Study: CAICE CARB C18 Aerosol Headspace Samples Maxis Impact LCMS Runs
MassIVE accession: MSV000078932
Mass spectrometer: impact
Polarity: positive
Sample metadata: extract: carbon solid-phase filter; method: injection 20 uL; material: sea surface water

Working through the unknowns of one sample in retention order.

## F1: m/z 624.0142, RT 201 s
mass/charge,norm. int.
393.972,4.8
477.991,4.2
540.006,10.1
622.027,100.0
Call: Reads as inorganic or metal-containing ion. A better scan would help confirm this.

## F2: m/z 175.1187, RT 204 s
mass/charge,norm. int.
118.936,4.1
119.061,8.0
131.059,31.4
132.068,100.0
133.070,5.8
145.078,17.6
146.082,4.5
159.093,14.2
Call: Ion formula probably C9H16N2Na+. This ion alone may not settle the call. Much of the strong signal is not assigned to this ion.

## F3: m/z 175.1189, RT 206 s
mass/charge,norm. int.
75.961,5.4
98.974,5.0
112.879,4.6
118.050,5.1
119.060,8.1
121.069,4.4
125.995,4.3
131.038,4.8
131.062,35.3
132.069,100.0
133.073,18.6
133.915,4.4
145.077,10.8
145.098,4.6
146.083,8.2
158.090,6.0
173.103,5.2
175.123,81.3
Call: Ion formula probably C9H16N2Na+. This ion alone may not settle the call. Much of the strong signal is not assigned to this ion.

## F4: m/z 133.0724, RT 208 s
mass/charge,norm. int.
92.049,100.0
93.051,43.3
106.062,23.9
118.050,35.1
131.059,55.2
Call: Neutral losses: HCN to 106.062. Fragments with one fitting formula: 118.050 C4H8NO3+. No formula scored well. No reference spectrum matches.

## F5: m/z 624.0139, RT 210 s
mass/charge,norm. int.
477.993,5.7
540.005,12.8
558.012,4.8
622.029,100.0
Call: Reads as inorganic or metal-containing ion. A better scan would help confirm this.

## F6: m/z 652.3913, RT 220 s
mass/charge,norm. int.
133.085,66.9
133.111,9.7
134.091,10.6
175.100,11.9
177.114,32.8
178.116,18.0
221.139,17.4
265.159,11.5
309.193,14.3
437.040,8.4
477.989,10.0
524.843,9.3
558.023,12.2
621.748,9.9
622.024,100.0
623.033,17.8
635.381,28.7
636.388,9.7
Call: No formula scored well. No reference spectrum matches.

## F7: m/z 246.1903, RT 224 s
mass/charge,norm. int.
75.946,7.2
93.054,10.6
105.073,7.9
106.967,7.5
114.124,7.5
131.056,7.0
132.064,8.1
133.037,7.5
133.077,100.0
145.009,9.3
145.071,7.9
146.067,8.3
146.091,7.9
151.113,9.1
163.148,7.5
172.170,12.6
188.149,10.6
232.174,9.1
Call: Fragments with one fitting formula: 146.091 C5H12N3O2+. No formula scored well. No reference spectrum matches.

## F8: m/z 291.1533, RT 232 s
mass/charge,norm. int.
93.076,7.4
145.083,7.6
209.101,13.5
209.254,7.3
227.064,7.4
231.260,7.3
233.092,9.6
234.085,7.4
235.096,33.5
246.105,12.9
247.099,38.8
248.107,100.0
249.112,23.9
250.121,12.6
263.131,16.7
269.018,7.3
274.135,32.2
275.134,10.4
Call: Reads as metal adduct ion. A better scan would help confirm this.
